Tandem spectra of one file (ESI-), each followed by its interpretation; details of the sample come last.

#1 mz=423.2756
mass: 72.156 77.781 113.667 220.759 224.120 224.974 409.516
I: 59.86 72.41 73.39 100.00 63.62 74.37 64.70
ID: The ion is C24H39O6-. This scan alone may not settle the call. Much of the strong signal is not assigned to this ion. RT 1.9 min. Energy setting: 30.

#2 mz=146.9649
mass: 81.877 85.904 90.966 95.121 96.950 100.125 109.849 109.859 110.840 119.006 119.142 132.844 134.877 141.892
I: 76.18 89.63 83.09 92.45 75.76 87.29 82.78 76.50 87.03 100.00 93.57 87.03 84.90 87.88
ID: Likely inorganic or metal-containing ion. Estimated probability 0.65. RT 2.4 min. Energy setting: 30.

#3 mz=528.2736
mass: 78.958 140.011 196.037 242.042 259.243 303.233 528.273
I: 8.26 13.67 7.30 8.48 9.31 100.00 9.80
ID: Likely formula C26H44NO8P ([M-H]-, ion C26H43NO8P-). Likely class: Glycerophospholipids. Estimated probability 0.87. RT 1.1 min. Energy setting: 30.
Peaks: 140.011 C2H7NO4P-; 196.037 C5H11NO5P-; 259.243 C19H31-; 303.233 C20H31O2-; 528.273 C26H43NO8P- (precursor)
Chance of each structure for C26H44NO8P [M-H]-: 0.12 CCCCCC=CCC=CCC=CCC=CCCCC(=O)OC(COC=O)COP(=O)(O)OCCN (in silico); 0.06 CCCCCC=CCC=CCC=CCC=CCCCC(=O)OCC(COP(=O)(O)OCCN)OC=O (in silico); 0.82 something else

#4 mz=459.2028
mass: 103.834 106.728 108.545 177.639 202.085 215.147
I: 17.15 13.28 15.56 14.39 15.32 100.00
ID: Best ion formula, uncertain: C25H31O8-. This scan alone may not settle the call. Much of the strong signal is not assigned to this ion. RT 0.6 min. Energy setting: 30.

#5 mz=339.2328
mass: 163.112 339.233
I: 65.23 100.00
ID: Tentatively 2,2`-Methylenebis(6-tert-butyl-p-cresol), Cc1cc(Cc2cc(C)cc(C(C)(C)C)c2O)c(O)c(C(C)(C)C)c1 or a related isomer (C23H32O2, [M-H]-). Likely class: Benzene and substituted derivatives. This scan alone may not settle the call. Estimated probability 0.54. RT 2.5 min. Energy setting: 30.
Peaks: 163.112 C11H15O-; 339.233 C23H31O2- (precursor)
Chance of each structure for C23H32O2 [M-H]-: 0.37 2,2`-Methylenebis(6-tert-butyl-p-cresol), Cc1cc(Cc2cc(C)cc(C(C)(C)C)c2O)c(O)c(C(C)(C)C)c1; 0.63 something else

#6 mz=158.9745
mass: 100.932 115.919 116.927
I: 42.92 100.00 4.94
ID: Likely inorganic or metal-containing ion. Estimated probability 0.80. RT 2.5 min. Energy setting: 30.

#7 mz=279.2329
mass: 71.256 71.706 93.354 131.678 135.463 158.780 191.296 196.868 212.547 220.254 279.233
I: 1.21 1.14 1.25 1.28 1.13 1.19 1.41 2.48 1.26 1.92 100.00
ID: The ion is C18H31O2-. May be an in-source fragment. RT 1.9 min. Energy setting: 30.

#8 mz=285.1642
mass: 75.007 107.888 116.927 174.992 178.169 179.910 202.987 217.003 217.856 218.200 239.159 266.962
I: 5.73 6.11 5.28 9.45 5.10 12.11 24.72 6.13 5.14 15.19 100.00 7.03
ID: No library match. Formula candidates: C14H25N2O2S- (24% of fragment height). Losses from the precursor: CH2O2 to 239.159. RT 0.7 min. Energy setting: 30.

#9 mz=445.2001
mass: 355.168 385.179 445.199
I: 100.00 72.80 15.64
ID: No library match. No confident formula. Losses from the precursor: C2H4O2 to 385.179. RT 0.7 min. Energy setting: 30.

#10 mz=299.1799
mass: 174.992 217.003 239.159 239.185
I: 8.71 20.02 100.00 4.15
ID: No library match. Formula candidates: C15H27N2O2S- (39% of fragment height). Losses from the precursor: C2H4O2 to 239.159. RT 0.7 min. Energy setting: 30.

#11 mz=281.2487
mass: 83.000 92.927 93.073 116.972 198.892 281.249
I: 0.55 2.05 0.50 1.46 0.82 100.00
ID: Best ion formula, uncertain: C18H33O2-. RT 1.4 min. Energy setting: 30.

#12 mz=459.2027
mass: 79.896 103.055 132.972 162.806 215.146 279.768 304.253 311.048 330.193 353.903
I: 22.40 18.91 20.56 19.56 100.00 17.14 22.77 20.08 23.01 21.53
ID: Best ion formula, uncertain: C25H31O8-. This scan alone may not settle the call. Much of the strong signal is not assigned to this ion. RT 0.7 min. Energy setting: 30.

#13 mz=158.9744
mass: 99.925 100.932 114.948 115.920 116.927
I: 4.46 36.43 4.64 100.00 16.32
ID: Likely inorganic or metal-containing ion. Estimated probability 0.80. RT 0.7 min. Energy setting: 30.

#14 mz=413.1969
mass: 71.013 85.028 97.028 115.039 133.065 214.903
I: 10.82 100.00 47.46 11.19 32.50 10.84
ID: Best ion formula, uncertain: C24H29O6-. This ion alone may not settle the call. RT 0.7 min. Energy setting: 30.

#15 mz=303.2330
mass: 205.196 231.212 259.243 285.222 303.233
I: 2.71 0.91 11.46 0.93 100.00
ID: Likely formula C20H32O2 ([M-H]-, ion C20H31O2-). Estimated probability 0.97. RT 1.7 min. Energy setting: 30.
Peaks: 205.196 C15H25-; 231.212 C17H27-; 259.243 C19H31-; 285.222 C20H29O-; 303.233 C20H31O2- (precursor)

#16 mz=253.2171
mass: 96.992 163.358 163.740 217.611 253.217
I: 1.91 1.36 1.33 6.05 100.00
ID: The ion is C16H29O2-. This scan alone may not settle the call. RT 1.7 min. Energy setting: 30.

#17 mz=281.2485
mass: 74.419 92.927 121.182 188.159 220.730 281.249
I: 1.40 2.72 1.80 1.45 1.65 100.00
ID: Likely inorganic or metal-containing ion. This scan alone may not settle the call. Estimated probability 0.78. RT 1.7 min. Energy setting: 30.

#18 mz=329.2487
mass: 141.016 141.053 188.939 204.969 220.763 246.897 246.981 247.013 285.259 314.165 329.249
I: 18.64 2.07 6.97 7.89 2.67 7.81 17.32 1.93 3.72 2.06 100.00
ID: Best ion formula, uncertain: C22H33O2-. RT 1.9 min. Energy setting: 30.

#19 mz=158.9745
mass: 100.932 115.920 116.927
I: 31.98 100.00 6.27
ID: Likely inorganic or metal-containing ion. Estimated probability 0.80. RT 1.2 min. Energy setting: 30.

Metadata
Organism or sample type: Homo sapiens
Mass spectrometer: Thermo Q Exactive HF hybrid Orbitrap
Genotype: wild type
Material: iPSC-derived cardiomyocytes
Mass range: lowmz
Treatment: fatty acid supplementation
Method: reversed phase C18, negative mode
Time: 12 days
Data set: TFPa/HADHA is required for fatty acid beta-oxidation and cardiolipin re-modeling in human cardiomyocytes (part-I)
